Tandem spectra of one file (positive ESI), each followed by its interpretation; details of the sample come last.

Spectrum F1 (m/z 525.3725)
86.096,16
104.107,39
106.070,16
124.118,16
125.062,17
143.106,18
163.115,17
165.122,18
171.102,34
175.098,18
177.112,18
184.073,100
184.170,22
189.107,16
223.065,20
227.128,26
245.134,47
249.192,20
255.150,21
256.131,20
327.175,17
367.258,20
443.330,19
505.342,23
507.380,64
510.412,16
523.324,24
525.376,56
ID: Low-mass fragments fit 104.107 C5H14NO+, 86.096 C5H12N+. Formula: undetermined. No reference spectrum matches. RT 390 s.

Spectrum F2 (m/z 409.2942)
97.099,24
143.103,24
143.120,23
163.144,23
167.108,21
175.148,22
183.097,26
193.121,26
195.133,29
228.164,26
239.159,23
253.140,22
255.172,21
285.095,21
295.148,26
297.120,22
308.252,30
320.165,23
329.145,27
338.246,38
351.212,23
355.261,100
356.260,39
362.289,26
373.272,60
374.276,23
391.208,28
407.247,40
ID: Ion formula probably C24H41O5+. Some main peaks are unassigned, so the spectrum may be mixed. RT 267 s.

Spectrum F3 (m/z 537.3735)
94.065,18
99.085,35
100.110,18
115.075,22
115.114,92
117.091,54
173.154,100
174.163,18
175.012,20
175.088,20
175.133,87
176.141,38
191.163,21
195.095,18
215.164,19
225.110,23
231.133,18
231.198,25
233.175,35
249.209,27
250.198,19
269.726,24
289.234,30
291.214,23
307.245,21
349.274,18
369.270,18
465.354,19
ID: Low-mass fragments fit 115.114 C7H15O+. Formula: undetermined. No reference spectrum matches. RT 505 s.

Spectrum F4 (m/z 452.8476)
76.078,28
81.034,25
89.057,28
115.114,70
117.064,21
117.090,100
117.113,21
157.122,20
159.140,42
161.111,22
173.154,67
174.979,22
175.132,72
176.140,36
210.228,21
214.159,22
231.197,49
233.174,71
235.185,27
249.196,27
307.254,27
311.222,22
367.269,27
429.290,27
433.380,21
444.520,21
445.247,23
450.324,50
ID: Low-mass fragments fit 159.140 C9H19O2+, 117.113 C4H13N4+. Formula: undetermined. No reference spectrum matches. RT 469 s.

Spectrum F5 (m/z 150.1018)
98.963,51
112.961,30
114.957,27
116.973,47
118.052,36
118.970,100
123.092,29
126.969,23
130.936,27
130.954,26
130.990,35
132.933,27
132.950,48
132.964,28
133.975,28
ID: Precursor loses HCN to 123.092. Low-mass fragments fit 123.092 C7H11N2+. Formula: undetermined. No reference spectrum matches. RT 599 s.

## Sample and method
Source given for the study: Homo sapiens
MS platform: maXis
Sample: material: shirt swab; time: Week 11; method: reverse phase C18, positive ESI, Maxis Impact II
Study: Lululemon clothes study
